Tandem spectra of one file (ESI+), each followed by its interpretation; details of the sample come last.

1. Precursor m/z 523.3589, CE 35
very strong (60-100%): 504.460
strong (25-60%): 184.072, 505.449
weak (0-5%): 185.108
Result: Best ion formula, uncertain: C26H53NO7P+. What was isolated is the M+1 isotope of that ion. Eluted at 93.3 min.

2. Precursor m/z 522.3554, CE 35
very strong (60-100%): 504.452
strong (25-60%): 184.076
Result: Best ion formula, uncertain: C26H53NO7P+. This scan alone may not settle the call. Much of the strong signal is not assigned to this ion. Eluted at 93.0 min.

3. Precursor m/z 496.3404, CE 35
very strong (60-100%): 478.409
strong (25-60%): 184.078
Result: Best ion formula, uncertain: C24H51NO7P+. This scan alone may not settle the call. Much of the strong signal is not assigned to this ion. Eluted at 90.9 min.

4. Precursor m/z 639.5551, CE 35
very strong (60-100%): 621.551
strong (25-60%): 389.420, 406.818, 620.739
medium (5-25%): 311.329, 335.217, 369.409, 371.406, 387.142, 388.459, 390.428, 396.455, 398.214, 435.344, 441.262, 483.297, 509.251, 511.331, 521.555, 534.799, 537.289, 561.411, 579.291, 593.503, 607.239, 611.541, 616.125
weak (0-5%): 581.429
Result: Best ion formula, uncertain: C39H75O6+. Much of the strong signal is not assigned to this ion. Eluted at 93.2 min.

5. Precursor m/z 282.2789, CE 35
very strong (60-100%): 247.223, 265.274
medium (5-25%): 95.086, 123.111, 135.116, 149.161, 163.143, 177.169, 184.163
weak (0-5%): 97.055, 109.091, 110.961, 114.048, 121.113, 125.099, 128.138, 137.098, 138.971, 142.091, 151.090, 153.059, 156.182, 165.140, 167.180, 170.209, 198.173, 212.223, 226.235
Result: Best ion formula, uncertain: C18H36NO+. Much of the strong signal is not assigned to this ion. Eluted at 91.8 min.

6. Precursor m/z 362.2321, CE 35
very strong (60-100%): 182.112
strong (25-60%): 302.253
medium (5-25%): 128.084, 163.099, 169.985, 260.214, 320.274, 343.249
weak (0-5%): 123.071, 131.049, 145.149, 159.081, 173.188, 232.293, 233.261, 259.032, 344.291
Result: Best ion formula, uncertain: C21H32NO4+. Much of the strong signal is not assigned to this ion. Eluted at 92.7 min.

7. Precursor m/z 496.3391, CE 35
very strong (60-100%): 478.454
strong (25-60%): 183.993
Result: Best ion formula, uncertain: C24H51NO7P+. This scan alone may not settle the call. Much of the strong signal is not assigned to this ion. Eluted at 90.4 min.

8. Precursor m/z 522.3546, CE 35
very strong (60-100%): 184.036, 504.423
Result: Best ion formula, uncertain: C26H53NO7P+. Likely class: Glycerophospholipids. (p = 0.82). Eluted at 90.5 min.
Peak assignments: 184.036 C4H11NO5P+

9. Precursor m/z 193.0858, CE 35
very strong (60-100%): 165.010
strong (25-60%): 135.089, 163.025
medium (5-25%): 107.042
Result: Best ion formula, uncertain: C11H13O3+. This scan alone may not settle the call. Much of the strong signal is not assigned to this ion. Eluted at 93.4 min.

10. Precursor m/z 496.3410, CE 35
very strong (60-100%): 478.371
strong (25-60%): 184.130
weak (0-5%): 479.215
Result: Best ion formula, uncertain: C24H51NO7P+. This scan alone may not settle the call. Much of the strong signal is not assigned to this ion. Eluted at 91.5 min.

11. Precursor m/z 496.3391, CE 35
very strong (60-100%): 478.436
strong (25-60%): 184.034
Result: Best ion formula, uncertain: C24H51NO7P+. This scan alone may not settle the call. Much of the strong signal is not assigned to this ion. Eluted at 90.5 min.

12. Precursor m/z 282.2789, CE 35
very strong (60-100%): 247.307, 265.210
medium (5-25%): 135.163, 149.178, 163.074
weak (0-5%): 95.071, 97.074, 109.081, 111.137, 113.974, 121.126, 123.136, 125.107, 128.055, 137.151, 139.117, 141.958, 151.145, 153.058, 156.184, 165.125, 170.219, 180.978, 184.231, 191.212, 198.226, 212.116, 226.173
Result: Best ion formula, uncertain: C18H36NO+. Much of the strong signal is not assigned to this ion. Eluted at 91.0 min.

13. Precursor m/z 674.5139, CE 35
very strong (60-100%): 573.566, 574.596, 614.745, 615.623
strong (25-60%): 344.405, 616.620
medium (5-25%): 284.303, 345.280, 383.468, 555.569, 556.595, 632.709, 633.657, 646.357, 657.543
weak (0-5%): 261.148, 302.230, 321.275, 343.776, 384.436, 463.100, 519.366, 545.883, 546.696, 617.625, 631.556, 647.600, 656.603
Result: Reads as inorganic or metal-containing ion. (p = 0.65). Eluted at 92.7 min.

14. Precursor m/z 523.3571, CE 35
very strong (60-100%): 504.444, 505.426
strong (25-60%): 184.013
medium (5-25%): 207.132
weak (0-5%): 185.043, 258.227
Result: Best ion formula, uncertain: C26H53NO7P+. What was isolated is the M+1 isotope of that ion. Eluted at 92.7 min.

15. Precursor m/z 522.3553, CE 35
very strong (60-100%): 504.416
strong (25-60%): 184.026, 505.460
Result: Best ion formula, uncertain: C26H53NO7P+. This scan alone may not settle the call. Much of the strong signal is not assigned to this ion. Eluted at 93.4 min.

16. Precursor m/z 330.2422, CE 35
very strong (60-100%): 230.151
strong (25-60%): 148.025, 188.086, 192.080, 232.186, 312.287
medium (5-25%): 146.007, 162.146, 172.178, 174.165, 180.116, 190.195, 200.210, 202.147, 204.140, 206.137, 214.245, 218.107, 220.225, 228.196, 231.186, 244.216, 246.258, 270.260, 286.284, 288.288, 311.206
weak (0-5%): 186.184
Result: Best ion formula, uncertain: C21H32NO2+. This scan alone may not settle the call. Much of the strong signal is not assigned to this ion. Eluted at 92.2 min.

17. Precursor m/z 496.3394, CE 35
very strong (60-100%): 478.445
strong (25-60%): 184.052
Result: Best ion formula, uncertain: C24H51NO7P+. This scan alone may not settle the call. Much of the strong signal is not assigned to this ion. Eluted at 90.6 min.

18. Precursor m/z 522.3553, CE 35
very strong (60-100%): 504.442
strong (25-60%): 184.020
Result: Best ion formula, uncertain: C26H53NO7P+. This scan alone may not settle the call. Much of the strong signal is not assigned to this ion. Eluted at 93.0 min.

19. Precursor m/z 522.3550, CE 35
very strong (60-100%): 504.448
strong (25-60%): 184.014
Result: Best ion formula, uncertain: C26H53NO7P+. This scan alone may not settle the call. Much of the strong signal is not assigned to this ion. Eluted at 92.9 min.

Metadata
Listed for the study as a whole: Petroselinum crispum, blank sample
Mass spectrometer: LTQ-FT (Thermo Fisher Scientific)
This injection: organism: Petroselinum crispum; treatment: cultivation shelf grown; cultivar: Paramount; tissue: root
Dataset: LC-MS analysis of parsley
Repository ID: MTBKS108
